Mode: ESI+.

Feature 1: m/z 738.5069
ions = [(184.073,0.35,"C5H15NO4P+"),(383.332,0.06,"C27H43O+"),(597.488,0.85,"C39H65O4+"),(623.504,0.03),(692.526,1.00),(738.512,0.92,"precursor")]
Result: Best ion formula, uncertain: C41H73NO8P+. Confidence 0.85. RT 5.6 min.

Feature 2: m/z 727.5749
ions = [(184.073,0.22,"C5H15NO4P+"),(327.290,0.11,"C20H39O3+"),(563.503,0.05),(601.522,0.49),(613.521,1.00),(727.577,0.47,"precursor")]
Result: Best ion formula, uncertain: C41H80N2O6P+. Confidence 0.71. RT 5.5 min.

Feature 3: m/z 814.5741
ions = [(184.073,0.15,"C5H15NO4P+"),(629.553,0.44,"C41H73O4+"),(649.521,0.44,"C43H69O4+"),(673.521,0.13),(732.557,0.05),(790.543,0.19),(814.574,1.00,"precursor")]
Result: Tentatively the lipid PC O-40:8;O (C48H82NO8P, [M+H-H2O]+). Confidence 0.57. RT 6.1 min.

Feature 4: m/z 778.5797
ions = [(184.074,0.28,"C5H15NO4P+"),(478.333,0.03),(502.332,0.04,"C26H49NO6P+"),(575.502,0.02,"C37H67O4+"),(579.532,0.02),(623.504,0.33),(624.518,0.02),(626.517,0.08,"C40H68NO4+"),(637.519,0.07),(720.562,0.03),(764.528,0.12),(767.537,0.08),(767.580,0.02),(778.575,1.00,"precursor")]
Result: Best ion formula, uncertain: C45H81NO7P+. This scan alone may not settle the call. Confidence 0.64. RT 6.3 min.

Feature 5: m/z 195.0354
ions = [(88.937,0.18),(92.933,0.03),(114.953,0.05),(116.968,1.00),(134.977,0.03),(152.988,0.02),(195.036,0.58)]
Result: Likely inorganic or metal-containing ion. Confidence 0.80. RT 6.5 min.

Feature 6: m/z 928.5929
ions = [(283.020,0.03),(341.307,0.03),(651.538,1.00),(652.540,0.08),(653.544,0.27),(669.492,0.14,"C38H69O9+"),(780.554,0.13,"C44H79NO8P+"),(793.480,0.07),(794.564,0.04),(838.555,0.06),(852.554,0.63,"C47H81O11P+•"),(868.422,0.03),(911.560,0.72,"C49H84O13P+ (loss of NH3)"),(911.661,0.03)]
Result: Best ion formula, uncertain: C49H87NO13P+. This scan alone may not settle the call. Confidence 0.71. RT 5.8 min.

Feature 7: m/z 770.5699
ions = [(184.074,0.30,"C5H15NO4P+"),(756.557,0.13,"C42H79NO8P+ (loss of CH2)"),(768.134,0.02),(770.571,1.00,"precursor")]
Result: Best ion formula, uncertain: C43H81NO8P+. RT 6.1 min.

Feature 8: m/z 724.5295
ions = [(335.258,0.07,"C21H35O3+"),(337.274,0.32,"C21H37O3+"),(339.290,0.10,"C21H39O3+"),(361.275,0.01),(386.246,0.05,"C20H37NO4P+"),(388.260,0.21,"C20H39NO4P+"),(390.278,0.04),(460.284,0.02,"C23H43NO6P+"),(462.298,0.01,"C23H45NO6P+"),(575.504,0.27,"C37H67O4+"),(583.508,0.19,"C39H67O3+"),(641.304,0.04),(706.518,0.02,"C41H73NO6P+ (loss of H2O)"),(724.529,1.00,"precursor")]
Result: Tentatively the lipid PE O-36:5 (C41H74NO7P, [M+H]+). Confidence 0.62. RT 6.4 min.

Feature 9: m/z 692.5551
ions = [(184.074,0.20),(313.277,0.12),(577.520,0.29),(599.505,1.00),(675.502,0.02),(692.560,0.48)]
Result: Likely inorganic or metal-containing ion. Confidence 0.80. RT 6.4 min.

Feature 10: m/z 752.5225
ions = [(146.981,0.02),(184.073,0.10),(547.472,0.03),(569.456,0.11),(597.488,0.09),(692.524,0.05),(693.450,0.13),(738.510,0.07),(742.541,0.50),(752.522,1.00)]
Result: Best ion formula, uncertain: C42H75NO8P+. This scan alone may not settle the call. RT 5.6 min.

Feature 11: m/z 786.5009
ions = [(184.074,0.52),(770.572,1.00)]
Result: Best ion formula, uncertain: C43H74NNaO8P+. Another ion of the same compound would help confirm this. Much of the strong signal is not assigned to this ion. RT 6.1 min.

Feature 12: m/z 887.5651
ions = [(184.073,0.05),(341.305,0.11,"C21H41O3+"),(627.536,1.00,"C41H71O4+"),(806.572,0.66),(864.625,0.08),(887.567,0.20,"precursor")]
Result: Likely formula C47H83O13P ([M+H]+, ion C47H84O13P+). Likely class: Glycerophospholipids. This scan alone may not settle the call. Confidence 0.91. RT 5.9 min.

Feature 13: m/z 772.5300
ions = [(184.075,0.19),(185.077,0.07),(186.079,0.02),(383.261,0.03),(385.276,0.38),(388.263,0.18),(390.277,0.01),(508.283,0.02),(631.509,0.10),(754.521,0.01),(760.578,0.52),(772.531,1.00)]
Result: Best ion formula, uncertain: C45H75NO7P+. RT 6.3 min.

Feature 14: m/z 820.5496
ions = [(184.073,1.00,"C5H15NO4P+"),(338.306,0.07,"C21H40NO2+"),(385.274,0.32,"C25H37O3+"),(496.342,0.03),(623.505,0.02),(761.453,0.03),(806.567,0.45)]
Result: Tentatively the lipid PC 38:7;O (C46H78NO9P, [M+H]+). Confidence 0.64. RT 6.1 min.

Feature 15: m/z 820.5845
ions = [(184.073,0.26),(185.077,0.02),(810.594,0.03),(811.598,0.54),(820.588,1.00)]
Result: Best ion formula, uncertain: C47H83NO8P+. RT 6.4 min.

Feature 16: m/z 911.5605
ions = [(184.071,0.02),(647.502,0.02),(651.533,0.33),(652.537,0.10),(653.544,0.48),(669.489,0.20,"C38H70O7P+"),(780.559,0.21),(793.486,0.18),(793.561,0.02),(794.566,0.11),(838.552,0.06),(852.555,1.00,"C47H81O11P+•"),(911.559,0.33,"precursor")]
Result: Tentatively the lipid PI 40:6 (C49H83O13P, [M+H]+). This scan alone may not settle the call. Confidence 0.70. RT 5.8 min.

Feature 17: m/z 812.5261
ions = [(184.073,0.51,"C5H15NO4P+"),(341.305,0.10,"C21H41O3+"),(627.536,1.00,"C41H71O4+"),(671.505,0.11,"C45H67O4+"),(806.573,0.28)]
Result: Best ion formula, uncertain: C47H75NO8P+. Likely class: Glycerophospholipids. This scan alone may not settle the call. Confidence 0.82. RT 5.9 min.

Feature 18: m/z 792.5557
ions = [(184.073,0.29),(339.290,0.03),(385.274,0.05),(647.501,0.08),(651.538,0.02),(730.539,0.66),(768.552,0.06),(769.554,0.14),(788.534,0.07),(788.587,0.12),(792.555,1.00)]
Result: Best ion formula, uncertain: C45H79NO8P+. RT 5.6 min.

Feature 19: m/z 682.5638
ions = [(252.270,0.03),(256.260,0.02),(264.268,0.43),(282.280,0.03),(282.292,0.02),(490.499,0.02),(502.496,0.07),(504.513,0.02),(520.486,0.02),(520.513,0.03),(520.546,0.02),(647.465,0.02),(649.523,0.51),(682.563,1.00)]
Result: The ion is C40H76NO7+. RT 6.1 min.

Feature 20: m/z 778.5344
ions = [(146.982,0.02,"C2H5NaO4P+"),(184.074,0.04),(573.484,0.02,"C35H66NaO4+"),(589.521,0.01),(595.472,0.10),(651.535,0.05),(718.540,0.26),(719.465,0.12,"C39H69NaO8P+ (loss of C3H9N)"),(720.548,0.01),(754.545,0.03),(776.079,0.01),(778.539,1.00,"precursor")]
Result: Tentatively the lipid PC 34:3 (C42H78NO8P, [M+Na]+). Confidence 0.69. RT 5.8 min.

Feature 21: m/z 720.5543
ions = [(184.074,0.33,"C5H15NO4P+"),(717.592,0.12),(718.284,0.01),(720.557,1.00,"precursor")]
Result: Likely formula C39H78NO8P ([M+H]+, ion C39H79NO8P+). Likely class: Glycerophospholipids. Confidence 0.92. RT 6.2 min.

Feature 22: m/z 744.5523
ions = [(184.073,0.34,"C5H15NO4P+"),(185.075,0.01),(186.080,0.01),(360.229,0.01),(385.276,0.02),(603.479,0.02,"C34H68O6P+"),(627.537,0.04),(688.569,0.01),(705.586,0.02),(706.586,0.31),(721.555,0.02),(721.592,0.05),(742.198,0.01),(744.557,1.00,"precursor")]
Result: Best ion formula, uncertain: C41H79NO8P+. Confidence 0.55. RT 5.8 min.

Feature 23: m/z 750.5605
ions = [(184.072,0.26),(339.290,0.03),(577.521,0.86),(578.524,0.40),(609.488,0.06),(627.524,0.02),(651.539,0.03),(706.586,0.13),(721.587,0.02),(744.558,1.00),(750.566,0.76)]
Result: Best ion formula, uncertain: C40H81NO9P+. This scan alone may not settle the call. RT 5.8 min.

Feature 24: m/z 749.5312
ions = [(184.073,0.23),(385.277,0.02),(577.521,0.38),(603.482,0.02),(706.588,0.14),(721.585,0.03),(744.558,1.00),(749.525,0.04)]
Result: Best ion formula, uncertain: C40H78O10P+. Much of the strong signal is not assigned to this ion. RT 5.8 min.

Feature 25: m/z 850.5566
ions = [(184.074,0.03),(623.507,0.04),(645.487,0.16,"C36H70O7P+"),(651.537,1.00,"C43H71O4+"),(665.555,0.03),(763.465,0.05),(769.480,0.13,"C45H70O8P+ (loss of C2H11NO2)"),(770.561,0.04),(792.560,0.05),(828.554,0.81),(850.565,0.84,"precursor")]
Result: Best ion formula, uncertain: C47H81NO10P+. This scan alone may not settle the call. Confidence 0.70. RT 5.9 min.

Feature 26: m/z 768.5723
ions = [(184.073,0.30,"C5H15NO4P+"),(579.536,0.99,"C37H71O4+"),(599.502,0.09,"C39H67O4+"),(627.527,0.08),(746.572,1.00),(751.550,0.06,"C40H80O10P+ (loss of NH3)")]
Result: Best ion formula, uncertain: C40H83NO10P+. Confidence 0.79. RT 6.3 min.

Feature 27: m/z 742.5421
ions = [(184.073,0.28,"C5H15NO4P+"),(383.335,0.01),(597.490,0.39,"C39H65O4+"),(601.522,0.01),(623.506,0.02),(692.523,0.20,"C37H75NO8P+ (loss of C4H2)"),(738.510,0.30),(742.541,1.00,"precursor")]
Result: Best ion formula, uncertain: C41H77NO8P+. This scan alone may not settle the call. Confidence 0.73. RT 5.6 min.

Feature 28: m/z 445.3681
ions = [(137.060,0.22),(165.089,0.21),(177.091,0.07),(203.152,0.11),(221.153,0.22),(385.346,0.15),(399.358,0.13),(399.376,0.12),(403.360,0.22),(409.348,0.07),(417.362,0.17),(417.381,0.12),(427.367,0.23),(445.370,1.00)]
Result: Best ion formula, uncertain: C29H49O3+. RT 6.4 min.

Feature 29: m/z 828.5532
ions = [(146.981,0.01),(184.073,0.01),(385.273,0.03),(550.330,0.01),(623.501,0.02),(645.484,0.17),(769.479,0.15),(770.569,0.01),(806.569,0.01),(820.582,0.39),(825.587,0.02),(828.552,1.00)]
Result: Best ion formula, uncertain: C46H80NNaO8P+. RT 6.1 min.

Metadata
Sample origin: Rattus norvegicus
Preparation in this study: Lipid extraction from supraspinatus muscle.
Time: 30 days after surgery
Setting: left shoulder
Health: rotator cuff tear
Material: supraspinatus muscle
Dataset: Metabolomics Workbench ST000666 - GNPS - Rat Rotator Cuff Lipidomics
